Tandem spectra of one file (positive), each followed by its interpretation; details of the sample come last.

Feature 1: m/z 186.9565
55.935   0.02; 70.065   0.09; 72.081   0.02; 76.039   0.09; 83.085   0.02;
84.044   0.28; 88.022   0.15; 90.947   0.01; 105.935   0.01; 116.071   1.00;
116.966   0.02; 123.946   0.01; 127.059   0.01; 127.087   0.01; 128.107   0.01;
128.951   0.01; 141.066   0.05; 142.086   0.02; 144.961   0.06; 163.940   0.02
Likely inorganic or metal-containing ion. This scan alone may not settle the call. Retention 3.0 min.

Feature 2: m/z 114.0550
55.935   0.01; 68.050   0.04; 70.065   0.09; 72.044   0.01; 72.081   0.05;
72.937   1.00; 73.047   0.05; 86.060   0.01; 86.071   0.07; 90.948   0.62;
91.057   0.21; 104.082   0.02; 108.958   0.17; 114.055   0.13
Ion formula C5H8NO2+; adduct and structure open. This scan alone may not settle the call. Much of the strong signal is not assigned to this ion. Retention 3.0 min.

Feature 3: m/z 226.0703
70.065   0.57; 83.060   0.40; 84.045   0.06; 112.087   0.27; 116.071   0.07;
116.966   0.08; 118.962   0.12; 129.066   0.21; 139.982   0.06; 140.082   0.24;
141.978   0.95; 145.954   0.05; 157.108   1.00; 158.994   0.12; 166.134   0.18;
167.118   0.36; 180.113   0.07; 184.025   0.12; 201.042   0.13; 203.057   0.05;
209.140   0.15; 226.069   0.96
Tentative composition C10H12NO5+. This scan alone may not settle the call. Retention 3.0 min.

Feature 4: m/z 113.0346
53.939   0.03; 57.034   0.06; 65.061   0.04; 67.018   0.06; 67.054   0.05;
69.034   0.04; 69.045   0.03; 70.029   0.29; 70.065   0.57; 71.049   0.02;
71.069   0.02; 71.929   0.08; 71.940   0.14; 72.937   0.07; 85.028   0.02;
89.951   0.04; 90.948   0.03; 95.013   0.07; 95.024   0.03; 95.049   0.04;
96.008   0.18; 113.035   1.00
Likely formula C4H4N2O2 ([M+H]+, ion C4H5N2O2+). Retention 3.0 min.

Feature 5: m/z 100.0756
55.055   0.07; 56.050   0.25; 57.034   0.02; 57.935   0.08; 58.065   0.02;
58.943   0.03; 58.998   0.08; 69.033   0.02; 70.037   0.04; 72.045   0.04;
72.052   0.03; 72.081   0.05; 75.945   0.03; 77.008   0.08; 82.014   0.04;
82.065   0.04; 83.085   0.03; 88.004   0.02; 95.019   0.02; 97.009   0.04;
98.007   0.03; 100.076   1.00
Ion formula C5H10NO+; adduct and structure open. Retention 3.0 min.

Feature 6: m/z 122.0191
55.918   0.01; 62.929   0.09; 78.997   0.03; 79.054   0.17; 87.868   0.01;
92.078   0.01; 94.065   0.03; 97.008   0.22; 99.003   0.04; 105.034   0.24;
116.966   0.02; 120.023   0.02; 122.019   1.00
No confident formula. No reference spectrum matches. Retention 3.1 min.

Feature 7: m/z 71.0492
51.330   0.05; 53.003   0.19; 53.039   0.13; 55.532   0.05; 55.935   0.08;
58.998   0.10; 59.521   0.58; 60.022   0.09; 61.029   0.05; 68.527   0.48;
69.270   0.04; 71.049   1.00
Tentative composition C4H7O+. Retention 3.1 min.

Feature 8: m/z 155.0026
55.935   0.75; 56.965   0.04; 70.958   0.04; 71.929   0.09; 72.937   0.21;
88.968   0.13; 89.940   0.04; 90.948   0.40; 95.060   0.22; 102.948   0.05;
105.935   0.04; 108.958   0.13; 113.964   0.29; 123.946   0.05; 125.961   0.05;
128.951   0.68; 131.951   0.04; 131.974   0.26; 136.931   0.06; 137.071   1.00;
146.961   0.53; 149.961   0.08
Likely inorganic or metal-containing ion. Retention 3.1 min.

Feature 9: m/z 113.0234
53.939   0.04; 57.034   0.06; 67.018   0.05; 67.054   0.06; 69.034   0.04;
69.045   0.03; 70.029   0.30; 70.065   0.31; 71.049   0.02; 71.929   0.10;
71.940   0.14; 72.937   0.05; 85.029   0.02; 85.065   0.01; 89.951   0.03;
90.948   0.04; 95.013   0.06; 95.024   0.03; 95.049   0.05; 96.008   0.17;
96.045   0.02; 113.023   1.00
Precursor loses H2O to 95.013, CO2 to 69.034, CH2O2 to 67.018. Low-mass fragments fit 95.013 C5H3O2+, 85.029 C4H5O2+, 69.034 C4H5O+, 67.018 C4H3O+, 57.034 C3H5O+. No confident formula. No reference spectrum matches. Retention 3.2 min.

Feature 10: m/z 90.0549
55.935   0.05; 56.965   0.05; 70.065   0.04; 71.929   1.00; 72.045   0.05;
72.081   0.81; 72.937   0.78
Tentative composition C3H8NO2+. Much of the strong signal is not assigned to this ion. Retention 3.2 min.

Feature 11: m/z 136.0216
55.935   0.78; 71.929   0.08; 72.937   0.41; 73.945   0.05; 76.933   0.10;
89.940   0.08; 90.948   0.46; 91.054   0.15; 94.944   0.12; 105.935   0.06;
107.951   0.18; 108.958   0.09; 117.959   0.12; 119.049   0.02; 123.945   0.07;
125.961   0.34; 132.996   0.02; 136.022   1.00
Likely inorganic or metal-containing ion. Retention 3.2 min.

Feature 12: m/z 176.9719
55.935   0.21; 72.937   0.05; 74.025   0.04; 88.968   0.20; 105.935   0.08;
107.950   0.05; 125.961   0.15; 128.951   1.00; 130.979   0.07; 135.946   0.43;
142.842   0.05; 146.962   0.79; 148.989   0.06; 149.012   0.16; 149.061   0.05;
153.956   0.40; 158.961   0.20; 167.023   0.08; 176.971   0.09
Likely inorganic or metal-containing ion. Retention 3.2 min.

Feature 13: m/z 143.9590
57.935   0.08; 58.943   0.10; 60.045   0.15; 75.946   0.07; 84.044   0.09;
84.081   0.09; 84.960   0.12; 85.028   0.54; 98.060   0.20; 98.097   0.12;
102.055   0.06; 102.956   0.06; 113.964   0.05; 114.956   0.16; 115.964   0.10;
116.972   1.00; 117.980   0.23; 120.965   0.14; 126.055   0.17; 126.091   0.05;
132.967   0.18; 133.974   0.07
Likely inorganic or metal-containing ion. Retention 3.2 min.

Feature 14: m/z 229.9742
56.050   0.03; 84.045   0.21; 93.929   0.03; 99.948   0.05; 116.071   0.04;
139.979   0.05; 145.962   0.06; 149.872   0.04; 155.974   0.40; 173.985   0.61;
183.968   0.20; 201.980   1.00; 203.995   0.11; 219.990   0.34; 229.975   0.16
Likely inorganic or metal-containing ion. Retention 3.2 min.

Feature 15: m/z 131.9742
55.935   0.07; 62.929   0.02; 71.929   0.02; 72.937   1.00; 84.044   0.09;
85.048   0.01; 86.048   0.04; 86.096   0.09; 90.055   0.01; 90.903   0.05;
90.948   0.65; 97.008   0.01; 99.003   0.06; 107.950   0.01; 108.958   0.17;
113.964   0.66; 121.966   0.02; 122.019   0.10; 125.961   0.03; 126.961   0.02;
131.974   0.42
Likely inorganic or metal-containing ion. Retention 3.2 min.

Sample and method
Species: Homo sapiens
Method: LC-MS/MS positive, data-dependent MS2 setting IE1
Material: saliva
Title: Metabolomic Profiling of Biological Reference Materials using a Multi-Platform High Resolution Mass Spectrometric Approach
